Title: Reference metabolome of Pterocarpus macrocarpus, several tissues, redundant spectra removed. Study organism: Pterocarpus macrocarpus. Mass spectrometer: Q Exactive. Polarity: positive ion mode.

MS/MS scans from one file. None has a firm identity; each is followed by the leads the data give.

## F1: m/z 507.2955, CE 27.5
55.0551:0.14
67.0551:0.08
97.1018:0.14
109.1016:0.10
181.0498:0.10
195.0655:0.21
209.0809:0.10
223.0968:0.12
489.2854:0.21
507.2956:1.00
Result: Ion formula probably C28H43O8+.
Annotated peaks: 55.0551 = C4H7+; 67.0551 = C5H7+; 97.1018 = C7H13+; 109.1016 = C8H13+; 181.0498 = C9H9O4+; 195.0655 = C10H11O4+; 209.0809 = C11H13O4+; 223.0968 = C12H15O4+; 489.2854 = C28H41O7+ (H2O lost); 507.2956 = C28H43O8+ (precursor)

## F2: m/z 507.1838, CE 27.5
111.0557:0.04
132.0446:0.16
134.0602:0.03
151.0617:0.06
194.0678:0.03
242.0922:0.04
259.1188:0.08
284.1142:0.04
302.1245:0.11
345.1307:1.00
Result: Ion formula probably C23H32NaO11+.

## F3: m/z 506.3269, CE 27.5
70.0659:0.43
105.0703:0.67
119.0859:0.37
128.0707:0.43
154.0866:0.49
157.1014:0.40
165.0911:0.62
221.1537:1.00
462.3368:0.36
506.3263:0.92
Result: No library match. Candidate ion formulas, none certain: C32H44NO4+ (87% of fragment height). Assuming C32H44NO4+: assigned ions: 462.3368 C31H44NO2+, 221.1537 C14H21O2+, 165.0911 C10H13O2+, 157.1014 C12H13+, 154.0866 C8H12NO2+, 128.0707 C6H10NO2+, 119.0859 C9H11+, 105.0703 C8H9+, 70.0659 C4H8N+.

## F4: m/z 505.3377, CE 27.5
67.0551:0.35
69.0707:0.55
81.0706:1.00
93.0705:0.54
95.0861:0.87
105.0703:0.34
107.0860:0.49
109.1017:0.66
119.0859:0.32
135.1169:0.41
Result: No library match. No confident formula. Small ions: 135.1169 C10H15+, 119.0859 C9H11+, 109.1017 C8H13+, 107.0860 C8H11+, 105.0703 C8H9+, 95.0861 C7H11+, 93.0705 C7H9+.

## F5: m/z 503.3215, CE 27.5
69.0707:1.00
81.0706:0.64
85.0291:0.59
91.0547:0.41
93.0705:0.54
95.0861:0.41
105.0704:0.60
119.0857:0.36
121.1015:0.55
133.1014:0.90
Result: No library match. No confident formula. Small ions: 133.1014 C10H13+, 121.1015 C9H13+, 119.0857 C9H11+, 105.0704 C8H9+, 95.0861 C7H11+, 93.0705 C7H9+, 91.0547 C7H7+, 85.0291 C4H5O2+. Often a marker: 91.0547 (benzyl or tropylium); isomers are possible.

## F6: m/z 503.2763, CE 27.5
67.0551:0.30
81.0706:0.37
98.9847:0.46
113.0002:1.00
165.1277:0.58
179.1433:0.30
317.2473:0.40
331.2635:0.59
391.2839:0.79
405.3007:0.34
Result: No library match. No confident formula. Losses from the precursor: H3PO4 to 405.3007. Small ions: 165.1277 C11H17O+.

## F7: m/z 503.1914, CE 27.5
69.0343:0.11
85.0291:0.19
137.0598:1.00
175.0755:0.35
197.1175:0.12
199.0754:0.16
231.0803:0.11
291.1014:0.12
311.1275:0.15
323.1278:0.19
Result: [M+H-H2O]+ of C26H32O11; a weak lead is Dehydrodiconiferyl alcohol 4-O-beta-D-glucopyranoside, COc1cc(C2Oc3c(OC)cc(C=CCO)cc3C2CO)ccc1OC1OC(CO)C(O)C(O)C1O or something close to it. Likely class: 2-arylbenzofuran flavonoids.
Annotated peaks: 69.0343 = C4H5O+; 85.0291 = C4H5O2+; 137.0598 = C8H9O2+; 175.0755 = C11H11O2+; 197.1175 = C11H17O3+; 199.0754 = C13H11O2+; 231.0803 = C17H11O+; 291.1014 = C19H15O3+; 323.1278 = C20H19O4+
Candidates for C26H32O11 [M+H-H2O]+, with the chance of each: Dehydrodiconiferyl alcohol 4-O-beta-D-glucopyranoside, COc1cc(C2Oc3c(OC)cc(C=CCO)cc3C2CO)ccc1OC1OC(CO)C(O)C(O)C1O 64%; COc1cc(C2Oc3c(OC)cc(C=CCOC4OC(CO)C(O)C(O)C4O)cc3C2CO)ccc1O 4%; COc1cc(C2Oc3c(OC)cc(C=CCO)cc3C2COC2OC(CO)C(O)C(O)C2O)ccc1O 4%; other 28%

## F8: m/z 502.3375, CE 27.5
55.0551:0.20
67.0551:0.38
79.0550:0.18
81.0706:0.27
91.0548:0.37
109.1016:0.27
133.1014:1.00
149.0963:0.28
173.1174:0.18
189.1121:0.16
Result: Likely formula C26H44O8 ([M+NH4]+, ion C26H48NO8+).
Annotated peaks: 55.0551 = C4H7+; 67.0551 = C5H7+; 79.0550 = C6H7+; 81.0706 = C6H9+; 91.0548 = C7H7+; 109.1016 = C8H13+; 133.1014 = C10H13+; 149.0963 = C10H13O+; 173.1174 = C9H17O3+; 189.1121 = C9H17O4+

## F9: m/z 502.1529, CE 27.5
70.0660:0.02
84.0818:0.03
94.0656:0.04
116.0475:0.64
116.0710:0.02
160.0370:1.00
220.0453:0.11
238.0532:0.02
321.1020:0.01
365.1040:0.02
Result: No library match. Candidate ion formulas, none certain: C25H28NO8S+ (82% of fragment height).

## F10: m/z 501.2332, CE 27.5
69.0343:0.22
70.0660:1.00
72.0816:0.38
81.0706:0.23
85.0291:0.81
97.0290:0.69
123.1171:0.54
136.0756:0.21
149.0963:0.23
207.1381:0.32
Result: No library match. No confident formula. Small ions: 149.0963 C10H13O+, 136.0756 C8H10NO+, 123.1171 C9H15+, 97.0290 C5H5O2+, 85.0291 C4H5O2+. Often a marker: 136.0756 (tyrosine immonium); isomers are possible.

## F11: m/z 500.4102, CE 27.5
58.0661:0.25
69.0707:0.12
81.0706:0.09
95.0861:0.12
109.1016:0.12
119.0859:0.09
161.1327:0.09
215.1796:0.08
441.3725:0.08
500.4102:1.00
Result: Likely formula C32H53NO3 ([M+H]+, ion C32H54NO3+). Likely class: Prenol lipids.
Annotated peaks: 58.0661 = C3H8N+; 69.0707 = C5H9+; 81.0706 = C6H9+; 95.0861 = C7H11+; 109.1016 = C8H13+; 119.0859 = C9H11+; 161.1327 = C12H17+; 215.1796 = C16H23+; 500.4102 = C32H54NO3+ (precursor)

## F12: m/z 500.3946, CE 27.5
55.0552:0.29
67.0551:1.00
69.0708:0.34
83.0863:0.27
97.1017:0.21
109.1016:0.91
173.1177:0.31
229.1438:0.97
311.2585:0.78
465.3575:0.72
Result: Likely formula C28H50O6 ([M+NH4]+, ion C28H54NO6+). Likely class: Glycerolipids.
Annotated peaks: 55.0552 = C4H7+; 67.0551 = C5H7+; 69.0708 = C5H9+; 83.0863 = C6H11+; 97.1017 = C7H13+; 109.1016 = C8H13+; 173.1177 = C9H17O3+; 229.1438 = C12H21O4+; 311.2585 = C19H35O3+; 465.3575 = C28H49O5+ (H2O + NH3 lost)

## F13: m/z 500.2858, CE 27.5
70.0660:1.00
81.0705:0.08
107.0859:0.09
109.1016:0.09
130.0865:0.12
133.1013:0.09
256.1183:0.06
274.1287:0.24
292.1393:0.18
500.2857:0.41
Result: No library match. No confident formula. Small ions: 133.1013 C10H13+, 130.0865 C6H12NO2+, 109.1016 C8H13+, 107.0859 C8H11+, 81.0705 C6H9+.

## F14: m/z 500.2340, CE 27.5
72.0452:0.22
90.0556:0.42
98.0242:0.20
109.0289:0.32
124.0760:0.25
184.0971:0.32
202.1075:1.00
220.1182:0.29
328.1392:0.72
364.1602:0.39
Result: Likely formula C20H37NO13 ([M+H]+, ion C20H38NO13+).
Annotated peaks: 72.0452 = C3H6NO+; 90.0556 = C3H8NO2+; 98.0242 = C4H4NO2+; 109.0289 = C6H5O2+; 124.0760 = C7H10NO+; 184.0971 = C9H14NO3+; 202.1075 = C9H16NO4+; 220.1182 = C9H18NO5+; 364.1602 = C15H26NO9+

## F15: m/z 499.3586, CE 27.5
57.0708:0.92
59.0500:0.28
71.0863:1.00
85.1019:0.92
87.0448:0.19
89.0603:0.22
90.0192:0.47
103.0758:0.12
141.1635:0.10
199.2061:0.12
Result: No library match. No confident formula. Small ions: 103.0758 C5H11O2+, 89.0603 C4H9O2+, 85.1019 C6H13+. Often a marker: 89.0603 (polyethylene glycol unit); isomers are possible.

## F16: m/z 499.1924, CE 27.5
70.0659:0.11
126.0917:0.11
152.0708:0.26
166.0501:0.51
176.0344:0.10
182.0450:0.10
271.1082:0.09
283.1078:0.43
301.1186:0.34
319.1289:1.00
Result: Likely formula C22H30N2O11 ([M+H]+, ion C22H31N2O11+).
Annotated peaks: 70.0659 = C4H8N+; 126.0917 = C7H12NO+; 152.0708 = C8H10NO2+; 166.0501 = C8H8NO3+; 176.0344 = C9H6NO3+; 182.0450 = C8H8NO4+; 271.1082 = C15H15N2O3+; 301.1186 = C16H17N2O4+; 319.1289 = C16H19N2O5+

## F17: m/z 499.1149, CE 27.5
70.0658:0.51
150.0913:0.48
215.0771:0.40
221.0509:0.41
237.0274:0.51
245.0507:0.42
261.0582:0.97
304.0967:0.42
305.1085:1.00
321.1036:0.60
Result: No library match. Candidate ion formulas, none certain: C22H24N2NaO8S+ (73% of fragment height). Small ions: 150.0913 C9H12NO+.

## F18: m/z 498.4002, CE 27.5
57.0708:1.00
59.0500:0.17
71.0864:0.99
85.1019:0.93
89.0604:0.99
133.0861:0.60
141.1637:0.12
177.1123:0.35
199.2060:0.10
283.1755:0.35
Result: [M+NH4]+ of C25H52O8; a weak lead is CCCCCCCCCCCOCCOCCOCCOCCOCCOCCOCCO or something close to it. Likely class: Organooxygen compounds.
Annotated peaks: 57.0708 = C4H9+; 59.0500 = C3H7O+; 71.0864 = C5H11+; 85.1019 = C6H13+; 89.0604 = C4H9O2+; 133.0861 = C6H13O3+; 141.1637 = C10H21+; 177.1123 = C8H17O4+; 199.2060 = C13H27O+; 283.1755 = C12H27O7+
Candidates for C25H52O8 [M+NH4]+, with the chance of each: CCCCCCCCCCOCC(C)OCCOCCOCCOCCOCCOCCO 30%; CCCCCCCCCCCOCCOCCOCCOCCOCCOCCOCCO 12%; other 58%

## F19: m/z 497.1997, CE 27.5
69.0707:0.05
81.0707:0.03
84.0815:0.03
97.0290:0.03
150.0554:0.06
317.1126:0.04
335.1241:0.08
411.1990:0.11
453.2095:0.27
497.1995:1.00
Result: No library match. No confident formula. Small ions: 97.0290 C5H5O2+, 84.0815 C5H10N+.

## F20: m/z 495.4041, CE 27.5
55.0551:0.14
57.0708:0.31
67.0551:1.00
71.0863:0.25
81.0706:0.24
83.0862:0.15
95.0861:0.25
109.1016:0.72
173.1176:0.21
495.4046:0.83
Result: Ion formula probably C30H55O5+.
Annotated peaks: 55.0551 = C4H7+; 57.0708 = C4H9+; 67.0551 = C5H7+; 71.0863 = C5H11+; 81.0706 = C6H9+; 83.0862 = C6H11+; 95.0861 = C7H11+; 109.1016 = C8H13+; 173.1176 = C9H17O3+; 495.4046 = C30H55O5+ (precursor)

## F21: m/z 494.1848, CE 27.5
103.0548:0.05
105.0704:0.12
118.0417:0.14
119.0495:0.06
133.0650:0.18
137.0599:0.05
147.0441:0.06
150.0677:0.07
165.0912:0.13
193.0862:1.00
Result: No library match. Candidate ion formulas, none certain: C24H32NO8S+ (96% of fragment height). Assuming C24H32NO8S+: assigned ions: 193.0862 C11H13O3+, 165.0912 C10H13O2+, 147.0441 C9H7O2+, 137.0599 C8H9O2+, 133.0650 C9H9O+, 119.0495 C8H7O+, 105.0704 C8H9+, 103.0548 C8H7+.

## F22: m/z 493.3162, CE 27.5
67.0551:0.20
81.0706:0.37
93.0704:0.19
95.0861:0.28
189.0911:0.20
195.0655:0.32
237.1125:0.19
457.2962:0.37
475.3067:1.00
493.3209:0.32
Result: Ion formula probably C28H45O7+.
Annotated peaks: 67.0551 = C5H7+; 81.0706 = C6H9+; 93.0704 = C7H9+; 95.0861 = C7H11+; 189.0911 = C12H13O2+; 195.0655 = C10H11O4+; 237.1125 = C13H17O4+; 457.2962 = C28H41O5+ (2 H2O lost); 475.3067 = C28H43O6+ (H2O lost); 493.3209 = C28H45O7+ (precursor)
Candidates for C28H44O7 [M+H]+, with the chance of each: Alternapyrone D, CCC(C)(O)CC(CO)CCCC(C=C(C)C=C(C)CC(C)c1oc(=O)c(C)c(O)c1C)C(=O)O 7%; Skeletocutin O, CC1=C(CCCCCCCCCCCCCCCCCCC=C(CC(=O)O)C(=O)O)C(=O)OC1=O 3%; other 90%

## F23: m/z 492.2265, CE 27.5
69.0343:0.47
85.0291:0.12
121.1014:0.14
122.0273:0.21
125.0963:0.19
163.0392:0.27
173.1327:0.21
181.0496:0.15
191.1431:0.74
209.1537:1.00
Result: Likely formula C22H37NO9S ([M+H]+, ion C22H38NO9S+).
Annotated peaks: 69.0343 = C4H5O+; 85.0291 = C4H5O2+; 121.1014 = C9H13+; 122.0273 = C3H8NO2S+; 125.0963 = C8H13O+; 163.0392 = C9H7O3+; 173.1327 = C13H17+; 181.0496 = C9H9O4+; 191.1431 = C13H19O+; 209.1537 = C13H21O2+

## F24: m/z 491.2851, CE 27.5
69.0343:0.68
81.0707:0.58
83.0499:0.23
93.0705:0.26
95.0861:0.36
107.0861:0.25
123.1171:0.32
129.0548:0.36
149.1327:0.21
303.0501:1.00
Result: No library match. No confident formula. Small ions: 149.1327 C11H17+, 129.0548 C6H9O3+, 123.1171 C9H15+, 107.0861 C8H11+, 95.0861 C7H11+, 93.0705 C7H9+.

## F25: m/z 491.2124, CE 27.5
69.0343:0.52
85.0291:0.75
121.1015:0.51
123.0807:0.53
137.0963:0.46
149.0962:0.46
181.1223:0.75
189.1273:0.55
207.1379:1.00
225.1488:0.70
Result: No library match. No confident formula. Small ions: 149.0962 C10H13O+, 137.0963 C9H13O+, 123.0807 C8H11O+, 121.1015 C9H13+, 85.0291 C4H5O2+.

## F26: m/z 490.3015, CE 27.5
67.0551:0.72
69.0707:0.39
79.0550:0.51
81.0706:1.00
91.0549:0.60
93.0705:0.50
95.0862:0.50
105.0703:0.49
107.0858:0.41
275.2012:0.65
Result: Ion formula probably C24H44NO9+.
Annotated peaks: 67.0551 = C5H7+; 69.0707 = C5H9+; 79.0550 = C6H7+; 81.0706 = C6H9+; 91.0549 = C7H7+; 93.0705 = C7H9+; 95.0862 = C7H11+; 105.0703 = C8H9+; 107.0858 = C8H11+

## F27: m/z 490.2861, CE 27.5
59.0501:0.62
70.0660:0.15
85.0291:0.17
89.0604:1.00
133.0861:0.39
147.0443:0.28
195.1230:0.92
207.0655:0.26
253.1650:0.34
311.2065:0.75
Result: Ion formula probably C20H44NO12+. The call may need more than this one scan.
Annotated peaks: 59.0501 = C3H7O+; 85.0291 = C4H5O2+; 89.0604 = C4H9O2+; 133.0861 = C6H13O3+; 147.0443 = C9H7O2+; 195.1230 = C8H19O5+; 207.0655 = C11H11O4+; 253.1650 = C11H25O6+; 311.2065 = C14H31O7+

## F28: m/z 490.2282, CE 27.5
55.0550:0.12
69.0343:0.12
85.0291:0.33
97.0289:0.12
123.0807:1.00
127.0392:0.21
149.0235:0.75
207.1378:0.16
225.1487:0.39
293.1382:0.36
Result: Likely formula C22H32O11 ([M+NH4]+, ion C22H36NO11+).
Annotated peaks: 55.0550 = C4H7+; 69.0343 = C4H5O+; 85.0291 = C4H5O2+; 97.0289 = C5H5O2+; 123.0807 = C8H11O+; 127.0392 = C6H7O3+; 149.0235 = C8H5O3+; 207.1378 = C13H19O2+; 225.1487 = C13H21O3+; 293.1382 = C16H21O5+

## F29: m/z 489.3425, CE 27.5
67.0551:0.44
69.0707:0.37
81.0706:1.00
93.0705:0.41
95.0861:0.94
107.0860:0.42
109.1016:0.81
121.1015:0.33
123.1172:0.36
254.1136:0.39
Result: Likely formula C26H48O8 ([M+H]+, ion C26H49O8+).
Annotated peaks: 67.0551 = C5H7+; 69.0707 = C5H9+; 81.0706 = C6H9+; 93.0705 = C7H9+; 95.0861 = C7H11+; 107.0860 = C8H11+; 109.1016 = C8H13+; 121.1015 = C9H13+; 123.1172 = C9H15+

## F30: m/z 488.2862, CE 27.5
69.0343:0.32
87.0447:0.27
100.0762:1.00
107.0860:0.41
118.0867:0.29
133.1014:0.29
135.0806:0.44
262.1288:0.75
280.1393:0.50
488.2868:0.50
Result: Ion formula probably C24H42NO9+. The call may need more than this one scan.
Annotated peaks: 69.0343 = C4H5O+; 87.0447 = C4H7O2+; 107.0860 = C8H11+; 133.1014 = C10H13+; 135.0806 = C9H11O+; 262.1288 = C11H20NO6+; 280.1393 = C11H22NO7+; 488.2868 = C24H42NO9+ (precursor)
